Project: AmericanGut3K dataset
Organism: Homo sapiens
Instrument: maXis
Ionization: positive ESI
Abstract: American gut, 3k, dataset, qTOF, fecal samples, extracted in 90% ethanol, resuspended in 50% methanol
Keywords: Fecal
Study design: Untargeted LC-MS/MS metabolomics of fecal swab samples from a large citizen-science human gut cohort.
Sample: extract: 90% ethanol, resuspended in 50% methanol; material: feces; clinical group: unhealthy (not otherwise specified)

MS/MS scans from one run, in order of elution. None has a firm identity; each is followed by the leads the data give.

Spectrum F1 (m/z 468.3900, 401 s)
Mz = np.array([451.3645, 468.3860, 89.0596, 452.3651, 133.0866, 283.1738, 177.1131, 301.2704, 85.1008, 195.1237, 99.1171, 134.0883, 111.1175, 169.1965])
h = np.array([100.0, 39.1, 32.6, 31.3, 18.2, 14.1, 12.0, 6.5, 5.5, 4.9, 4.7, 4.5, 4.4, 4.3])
ann = ["C24H51O7+ (NH3 lost)", "precursor", "", "", "", "C12H27O7+ (C12H27N lost)", "", "", "C6H13+", "", "C7H15+", "", "C8H15+", ""]
Assignment: Tentatively Hexaethylene glycol monododecyl ether, CCCCCCCCCCCCOCCOCCOCCOCCOCCOCCO or a related isomer (C24H50O7, [M+NH4]+). (p = 0.67).
Candidates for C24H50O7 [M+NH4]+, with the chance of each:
  Hexaethylene glycol monododecyl ether, CCCCCCCCCCCCOCCOCCOCCOCCOCCOCCO: 67%
  not listed: 33%

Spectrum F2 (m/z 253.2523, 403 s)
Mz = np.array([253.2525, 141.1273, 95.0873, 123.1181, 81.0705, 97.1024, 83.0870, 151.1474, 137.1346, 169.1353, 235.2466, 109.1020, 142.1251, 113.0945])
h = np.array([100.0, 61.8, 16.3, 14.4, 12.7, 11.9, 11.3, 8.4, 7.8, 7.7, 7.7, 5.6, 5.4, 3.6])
ann = ["precursor", "C9H17O+ (C8H16 lost)", "", "", "C6H9+ (C11H24O lost)", "", "", "C11H19+ (C6H14O lost)", "", "", "", "C8H13+ (C9H20O lost)", "", ""]
Assignment: Tentative composition C17H33O+. This scan alone may not settle the call. (p = 0.79).
Candidates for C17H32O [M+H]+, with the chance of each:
  heptadec-16-en-7-one, C=CCCCCCCCCC(=O)CCCCCC: 10%
  4-(4-pentylcyclohexyl)cyclohexan-1-ol, CCCCCC1CCC(C2CCC(O)CC2)CC1: 5%
  heptadec-16-en-2-one, C=CCCCCCCCCCCCCCC(C)=O: 3%
  not listed: 82%

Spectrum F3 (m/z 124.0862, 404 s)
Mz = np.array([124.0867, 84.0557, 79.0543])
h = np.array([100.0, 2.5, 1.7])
ann = ["precursor", "C3H6N3+ (C3H4 lost)", ""]
Assignment: Ion C6H10N3+, likely [M+H]+ of C6H9N3; structure open. This scan alone may not settle the call. (p = 0.76).
Candidates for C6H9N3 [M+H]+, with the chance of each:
  benzene-1,3,5-triamine, Nc1cc(N)cc(N)c1: 6%
  4-azidocyclohexene, [N-]=[N+]=NC1CC=CCC1 (in silico): 5%
  not listed: 89%

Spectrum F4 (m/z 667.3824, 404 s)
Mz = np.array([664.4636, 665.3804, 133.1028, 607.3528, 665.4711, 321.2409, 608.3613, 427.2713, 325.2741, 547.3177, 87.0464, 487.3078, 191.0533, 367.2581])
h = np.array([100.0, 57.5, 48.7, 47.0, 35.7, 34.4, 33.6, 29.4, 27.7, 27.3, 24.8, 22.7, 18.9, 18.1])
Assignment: Not annotated.

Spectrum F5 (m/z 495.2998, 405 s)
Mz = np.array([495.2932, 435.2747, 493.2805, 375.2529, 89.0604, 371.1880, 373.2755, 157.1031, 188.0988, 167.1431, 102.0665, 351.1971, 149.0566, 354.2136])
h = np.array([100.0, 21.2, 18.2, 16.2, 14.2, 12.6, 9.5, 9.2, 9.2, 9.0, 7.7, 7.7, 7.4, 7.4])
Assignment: Fragments with one fitting formula: 167.1431 C11H19O+, 89.0604 C4H9O2+. Often a marker: 89.0604 (polyethylene glycol unit); isomers are possible.

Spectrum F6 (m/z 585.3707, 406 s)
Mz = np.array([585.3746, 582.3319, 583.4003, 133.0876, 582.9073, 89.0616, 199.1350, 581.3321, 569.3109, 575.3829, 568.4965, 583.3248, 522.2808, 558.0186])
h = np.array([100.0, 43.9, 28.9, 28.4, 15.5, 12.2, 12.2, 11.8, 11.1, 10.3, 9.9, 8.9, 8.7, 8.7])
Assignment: Unknown.

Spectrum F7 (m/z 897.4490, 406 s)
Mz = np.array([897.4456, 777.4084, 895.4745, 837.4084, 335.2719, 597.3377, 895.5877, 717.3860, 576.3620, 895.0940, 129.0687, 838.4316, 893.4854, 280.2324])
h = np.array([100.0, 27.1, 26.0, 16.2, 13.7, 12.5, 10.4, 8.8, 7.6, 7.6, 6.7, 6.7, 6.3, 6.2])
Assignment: Tentative composition C43H70NaO18+. This scan alone may not settle the call.

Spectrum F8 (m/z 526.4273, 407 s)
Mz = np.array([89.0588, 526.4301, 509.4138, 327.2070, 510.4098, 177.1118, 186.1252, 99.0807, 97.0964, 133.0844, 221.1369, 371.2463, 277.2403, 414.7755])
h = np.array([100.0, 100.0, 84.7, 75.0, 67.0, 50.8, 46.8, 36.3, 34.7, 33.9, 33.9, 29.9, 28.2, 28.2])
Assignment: Tentative composition C27H60NO8+. This scan alone may not settle the call.

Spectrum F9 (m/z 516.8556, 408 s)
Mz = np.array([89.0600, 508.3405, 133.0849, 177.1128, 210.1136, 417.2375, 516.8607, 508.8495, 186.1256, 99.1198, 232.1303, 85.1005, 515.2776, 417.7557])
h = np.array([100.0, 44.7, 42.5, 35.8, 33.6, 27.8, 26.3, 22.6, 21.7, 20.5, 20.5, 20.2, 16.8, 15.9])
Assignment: Fragments with one fitting formula: 89.0600 C4H9O2+, 85.1005 C6H13+. Often a marker: 89.0600 (polyethylene glycol unit); isomers are possible.

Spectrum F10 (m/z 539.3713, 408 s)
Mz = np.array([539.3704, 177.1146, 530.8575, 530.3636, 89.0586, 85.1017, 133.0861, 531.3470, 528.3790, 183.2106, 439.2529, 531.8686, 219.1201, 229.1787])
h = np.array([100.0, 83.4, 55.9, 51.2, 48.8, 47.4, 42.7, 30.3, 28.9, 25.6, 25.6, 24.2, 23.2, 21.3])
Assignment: Fragments with one fitting formula: 133.0861 C6H13O3+, 89.0586 C4H9O2+, 85.1017 C6H13+. Often a marker: 133.0861 (polyethylene glycol unit), 89.0586 (polyethylene glycol unit); isomers are possible.

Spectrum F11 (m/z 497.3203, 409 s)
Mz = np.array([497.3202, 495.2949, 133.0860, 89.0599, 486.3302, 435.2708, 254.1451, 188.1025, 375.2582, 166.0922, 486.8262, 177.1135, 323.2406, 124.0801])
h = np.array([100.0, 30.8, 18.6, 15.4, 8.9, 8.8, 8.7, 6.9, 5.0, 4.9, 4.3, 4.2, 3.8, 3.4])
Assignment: Fragments with one fitting formula: 133.0860 C6H13O3+, 89.0599 C4H9O2+. Often a marker: 133.0860 (polyethylene glycol unit), 89.0599 (polyethylene glycol unit); isomers are possible.

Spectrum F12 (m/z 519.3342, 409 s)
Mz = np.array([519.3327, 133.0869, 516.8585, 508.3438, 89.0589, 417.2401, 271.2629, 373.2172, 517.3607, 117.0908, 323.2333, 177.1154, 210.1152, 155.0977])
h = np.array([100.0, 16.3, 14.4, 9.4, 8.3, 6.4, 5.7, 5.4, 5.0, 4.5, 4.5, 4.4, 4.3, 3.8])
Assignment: Fragments with one fitting formula: 89.0589 C4H9O2+. Often a marker: 89.0589 (polyethylene glycol unit); isomers are possible.

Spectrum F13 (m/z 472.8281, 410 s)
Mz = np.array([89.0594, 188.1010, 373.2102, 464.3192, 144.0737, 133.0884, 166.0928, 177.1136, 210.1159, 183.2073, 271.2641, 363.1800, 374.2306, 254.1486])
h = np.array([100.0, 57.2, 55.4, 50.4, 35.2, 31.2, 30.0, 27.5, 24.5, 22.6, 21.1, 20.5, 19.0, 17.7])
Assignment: Fragments with one fitting formula: 89.0594 C4H9O2+. Often a marker: 89.0594 (polyethylene glycol unit); isomers are possible.

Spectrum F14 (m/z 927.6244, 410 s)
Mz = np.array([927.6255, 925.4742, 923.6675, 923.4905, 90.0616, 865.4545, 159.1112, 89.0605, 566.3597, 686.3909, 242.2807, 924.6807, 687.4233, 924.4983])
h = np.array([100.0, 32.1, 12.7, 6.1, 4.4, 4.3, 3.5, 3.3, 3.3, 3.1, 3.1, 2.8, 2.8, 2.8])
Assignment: Fragments with one fitting formula: 89.0605 C4H9O2+.

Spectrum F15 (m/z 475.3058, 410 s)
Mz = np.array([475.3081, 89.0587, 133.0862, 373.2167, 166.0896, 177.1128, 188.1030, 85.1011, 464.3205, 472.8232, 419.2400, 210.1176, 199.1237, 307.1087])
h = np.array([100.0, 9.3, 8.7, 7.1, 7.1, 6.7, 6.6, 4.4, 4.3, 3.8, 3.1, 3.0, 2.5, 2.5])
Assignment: Fragments with one fitting formula: 133.0862 C6H13O3+, 89.0587 C4H9O2+, 85.1011 C6H13+. Often a marker: 133.0862 (polyethylene glycol unit), 89.0587 (polyethylene glycol unit); isomers are possible.

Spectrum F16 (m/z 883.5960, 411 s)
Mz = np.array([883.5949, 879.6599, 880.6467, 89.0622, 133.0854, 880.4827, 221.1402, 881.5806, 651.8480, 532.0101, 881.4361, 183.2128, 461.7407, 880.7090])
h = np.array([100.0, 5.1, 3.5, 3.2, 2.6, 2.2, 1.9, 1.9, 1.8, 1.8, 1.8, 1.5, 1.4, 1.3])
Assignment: Tentative composition C43H88NaO16+. Another ion of the same compound would help confirm this.

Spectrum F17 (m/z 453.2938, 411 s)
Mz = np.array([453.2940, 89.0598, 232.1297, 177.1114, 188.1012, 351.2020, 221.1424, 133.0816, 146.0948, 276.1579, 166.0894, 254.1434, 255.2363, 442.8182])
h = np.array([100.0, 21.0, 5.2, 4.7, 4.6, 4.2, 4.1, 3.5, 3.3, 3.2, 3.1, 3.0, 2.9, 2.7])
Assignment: Fragments with one fitting formula: 89.0598 C4H9O2+. Often a marker: 89.0598 (polyethylene glycol unit); isomers are possible.

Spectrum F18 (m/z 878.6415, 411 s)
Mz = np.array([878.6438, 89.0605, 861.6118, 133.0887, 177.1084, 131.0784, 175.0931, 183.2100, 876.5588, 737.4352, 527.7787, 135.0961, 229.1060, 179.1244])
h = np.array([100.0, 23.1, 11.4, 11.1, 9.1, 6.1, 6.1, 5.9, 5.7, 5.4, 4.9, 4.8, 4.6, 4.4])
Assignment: Tentative composition C43H92NO16+. This scan alone may not settle the call.

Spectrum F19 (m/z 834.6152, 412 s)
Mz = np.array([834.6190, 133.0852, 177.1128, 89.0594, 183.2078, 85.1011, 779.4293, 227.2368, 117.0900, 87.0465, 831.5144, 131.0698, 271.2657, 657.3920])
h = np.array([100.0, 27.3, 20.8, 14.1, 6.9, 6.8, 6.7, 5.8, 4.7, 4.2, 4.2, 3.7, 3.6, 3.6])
ann = ["precursor", "C6H13O3+", "C8H17O4+", "C4H9O2+", "", "C6H13+", "", "C15H31O+", "C6H13O2+", "", "", "C6H11O3+", "", ""]
Assignment: Tentative composition C41H88NO15+. (p = 0.65).
Candidates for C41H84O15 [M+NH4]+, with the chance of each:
  CCCCCCCCCCCCCOCCOCCOCCOCCOCCOCCOCCOCCOCCOCCOCCOCCOCCOCCO: 20%
  not listed: 80%

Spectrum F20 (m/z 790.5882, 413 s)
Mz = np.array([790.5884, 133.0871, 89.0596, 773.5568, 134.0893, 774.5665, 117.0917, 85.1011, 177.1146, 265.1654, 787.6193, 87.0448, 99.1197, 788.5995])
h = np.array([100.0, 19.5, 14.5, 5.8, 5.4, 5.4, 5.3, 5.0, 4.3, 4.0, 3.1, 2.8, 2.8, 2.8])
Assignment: The ion is C39H84NO14+. This scan alone may not settle the call.

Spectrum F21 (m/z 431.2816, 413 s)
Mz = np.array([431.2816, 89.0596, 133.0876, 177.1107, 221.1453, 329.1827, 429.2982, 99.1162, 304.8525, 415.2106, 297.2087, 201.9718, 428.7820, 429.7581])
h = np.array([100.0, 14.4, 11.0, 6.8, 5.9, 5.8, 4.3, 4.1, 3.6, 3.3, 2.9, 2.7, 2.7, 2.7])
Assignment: Fragments with one fitting formula: 99.1162 C7H15+, 89.0596 C4H9O2+. Often a marker: 89.0596 (polyethylene glycol unit); isomers are possible.

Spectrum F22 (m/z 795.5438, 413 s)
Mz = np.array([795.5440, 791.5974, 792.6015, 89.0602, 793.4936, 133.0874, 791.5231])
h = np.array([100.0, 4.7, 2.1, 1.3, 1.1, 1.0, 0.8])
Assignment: Tentative composition C39H80NaO14+. Another ion of the same compound would help confirm this.

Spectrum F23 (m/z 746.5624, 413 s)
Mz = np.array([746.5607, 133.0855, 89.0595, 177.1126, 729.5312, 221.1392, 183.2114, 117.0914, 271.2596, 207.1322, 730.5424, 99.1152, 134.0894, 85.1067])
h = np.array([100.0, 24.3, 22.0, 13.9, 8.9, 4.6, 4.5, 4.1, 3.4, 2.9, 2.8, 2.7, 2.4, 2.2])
ann = ["precursor", "C6H13O3+", "C4H9O2+", "C8H17O4+", "C37H77O13+ (NH3 lost)", "C10H21O5+", "C13H27+", "C6H13O2+", "", "", "", "", "", ""]
Assignment: Ion C37H80NO13+, likely [M+NH4]+ of C37H76O13; structure open. (p = 0.75).
Candidates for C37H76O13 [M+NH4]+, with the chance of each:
  CCCCCCCCCCCCCOCCOCCOCCOCCOCCOCCOCCOCCOCCOCCOCCOCCO: 21%
  CC(C)CCCCCCCCCCOCCOCCOCCOCCOCCOCCOCCOCCOCCOCCOCCOCCO: 5%
  not listed: 74%

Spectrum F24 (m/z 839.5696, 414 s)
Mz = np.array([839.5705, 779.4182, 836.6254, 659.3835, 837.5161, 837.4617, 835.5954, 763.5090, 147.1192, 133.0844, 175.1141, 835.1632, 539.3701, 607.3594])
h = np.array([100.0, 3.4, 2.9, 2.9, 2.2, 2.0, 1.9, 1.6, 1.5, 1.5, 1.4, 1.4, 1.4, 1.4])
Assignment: Tentative composition C41H84NaO15+. Another ion of the same compound would help confirm this.

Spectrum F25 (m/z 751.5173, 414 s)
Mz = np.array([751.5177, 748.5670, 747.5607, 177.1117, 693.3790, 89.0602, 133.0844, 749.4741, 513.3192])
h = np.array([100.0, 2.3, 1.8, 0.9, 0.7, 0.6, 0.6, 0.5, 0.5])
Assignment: Tentative composition C37H76NaO13+. Another ion of the same compound would help confirm this.

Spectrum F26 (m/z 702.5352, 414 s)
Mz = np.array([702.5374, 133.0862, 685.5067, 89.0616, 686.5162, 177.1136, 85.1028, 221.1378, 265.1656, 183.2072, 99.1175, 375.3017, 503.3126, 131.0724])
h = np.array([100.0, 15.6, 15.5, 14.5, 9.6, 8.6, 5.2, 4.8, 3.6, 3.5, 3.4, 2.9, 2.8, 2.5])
ann = ["precursor", "C6H13O3+", "C35H73O12+ (NH3 lost)", "", "", "C11H15NO+•", "", "C10H21O5+", "C12H25O6+", "", "C7H15+", "C28H39+", "", ""]
Assignment: Tentative composition C35H76NO12+. This scan alone may not settle the call. (p = 0.74)

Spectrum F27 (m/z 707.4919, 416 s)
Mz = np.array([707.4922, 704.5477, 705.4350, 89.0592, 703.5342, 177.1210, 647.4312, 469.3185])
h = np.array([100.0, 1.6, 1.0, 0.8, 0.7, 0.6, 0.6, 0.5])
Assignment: Tentative composition C35H72NaO12+. Another ion of the same compound would help confirm this.

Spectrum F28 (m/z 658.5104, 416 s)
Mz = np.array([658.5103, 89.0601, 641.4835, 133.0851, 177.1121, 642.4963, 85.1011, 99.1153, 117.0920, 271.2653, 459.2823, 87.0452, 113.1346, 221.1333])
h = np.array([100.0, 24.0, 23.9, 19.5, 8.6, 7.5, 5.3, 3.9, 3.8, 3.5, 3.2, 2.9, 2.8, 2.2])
ann = ["precursor", "C4H9O2+", "C33H69O11+ (NH3 lost)", "C6H13O3+", "C8H17O4+", "", "C6H13+", "", "", "", "", "", "", "C17H17+"]
Assignment: Tentatively C13-Alcohol-10-ethoxylate, CCCCCCCCCCCCCOCCOCCOCCOCCOCCOCCOCCOCCOCCOCCO or a related isomer (C33H68O11, [M+NH4]+). (p = 0.52).
Candidates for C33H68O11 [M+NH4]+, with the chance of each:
  C13-Alcohol-10-ethoxylate, CCCCCCCCCCCCCOCCOCCOCCOCCOCCOCCOCCOCCOCCOCCO: 40%
  CC(C)CCCCCCCCCCOCCOCCOCCOCCOCCOCCOCCOCCOCCOCCO: 7%
  not listed: 53%

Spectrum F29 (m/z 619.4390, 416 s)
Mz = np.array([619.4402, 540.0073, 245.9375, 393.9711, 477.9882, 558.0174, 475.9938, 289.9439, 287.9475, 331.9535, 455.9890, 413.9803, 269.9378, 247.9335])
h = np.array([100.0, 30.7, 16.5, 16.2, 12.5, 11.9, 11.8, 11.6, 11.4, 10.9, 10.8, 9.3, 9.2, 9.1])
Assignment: Tentative composition C31H64NaO10+. Another ion of the same compound would help confirm this. Some main peaks are unassigned, so the spectrum may be mixed.
